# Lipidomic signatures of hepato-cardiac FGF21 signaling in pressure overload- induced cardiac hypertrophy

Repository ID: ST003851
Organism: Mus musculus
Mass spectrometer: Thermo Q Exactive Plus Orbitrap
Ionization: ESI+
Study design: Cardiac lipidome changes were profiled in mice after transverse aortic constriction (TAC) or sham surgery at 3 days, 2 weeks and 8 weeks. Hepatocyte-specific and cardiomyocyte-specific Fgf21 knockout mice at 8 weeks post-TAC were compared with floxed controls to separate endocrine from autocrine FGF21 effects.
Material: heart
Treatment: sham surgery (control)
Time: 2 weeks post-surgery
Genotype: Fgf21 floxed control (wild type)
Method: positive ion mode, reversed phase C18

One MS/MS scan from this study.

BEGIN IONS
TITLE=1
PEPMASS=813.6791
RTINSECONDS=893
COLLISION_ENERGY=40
57.0708 15 C4H9+
67.0550 21 C5H7+
79.0549 15 C6H7+
81.0705 38 C6H9+
86.0970 26 C5H12N+
91.0548 16 C7H7+
93.0703 17 C7H9+
95.0859 32 C7H11+
109.1015 15 C8H13+
125.0000 21 C2H6O4P+
184.0731 100 C5H15NO4P+
197.0806 49
467.4079 20
468.4121 22
END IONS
[M+H]+ of SM 42:2;O2, C47H93N2O6P. This scan alone may not settle the call. The spectrum may be mixed.
